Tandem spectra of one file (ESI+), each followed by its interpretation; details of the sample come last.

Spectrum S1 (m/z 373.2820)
70.0652 7 C4H8N+
72.0809 4 C4H10N+
84.0444 3
84.0809 100 C5H10N+
86.0965 28 C5H12N+
101.1075 5 C5H13N2+
129.1024 60 C6H13N2O+
197.1652 8 C11H21N2O+
242.1865 8 C12H24N3O2+
373.2808 36 C18H37N4O4+ (precursor)
Assignment: [M+H]+ of C18H36N4O4; a weak lead is Leu-Lys-Leu, CC(C)CC(N)C(=O)NC(CCCCN)C(=O)NC(CC(C)C)C(=O)O or something close to it. Likely class: Polypeptides. Estimated probability 0.53. Elutes at 3.6 min.

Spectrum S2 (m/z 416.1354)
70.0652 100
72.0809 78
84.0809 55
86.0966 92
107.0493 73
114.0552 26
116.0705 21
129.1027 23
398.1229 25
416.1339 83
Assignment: By mass alone: 129.1027 C6H13N2O+, 116.0705 C5H10NO2+, 114.0552 C5H8NO2+, 107.0493 C7H7O+, 86.0966 C5H12N+, 84.0809 C5H10N+, 72.0809 C4H10N+, 70.0652 C4H8N+. Possible markers: 86.0966 (leucine or isoleucine immonium), 84.0809 (lysine or pipecolate immonium), 70.0652 (proline immonium). Formula candidates: C13H26N3O10S+ (score 0.10, explains 100%). Elutes at 3.6 min.

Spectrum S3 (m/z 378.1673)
70.0653 100 C4H8N+
72.0810 5 C4H10N+
86.0965 14 C5H12N+
116.0711 4
120.0808 6 C8H10N+
166.0867 3
185.0921 6 C8H13N2O3+
213.0873 18 C9H13N2O4+
281.1124 4 C13H17N2O5+ loss of C5H7NO
378.1668 8 C18H24N3O6+ (precursor)
Assignment: [M+H]+ of C18H23N3O6; probably Pro-Asp-Phe, O=C(O)CC(NC(=O)C1CCCN1)C(=O)NC(Cc1ccccc1)C(=O)O or a near isomer. Estimated probability 0.75. Elutes at 3.6 min.
Possible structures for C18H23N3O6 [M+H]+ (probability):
Pro-Asp-Phe, O=C(O)CC(NC(=O)C1CCCN1)C(=O)NC(Cc1ccccc1)C(=O)O: 75%
something else: 25%

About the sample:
Sample origin: Mus musculus
Mass spectrometer: Q Exactive
Data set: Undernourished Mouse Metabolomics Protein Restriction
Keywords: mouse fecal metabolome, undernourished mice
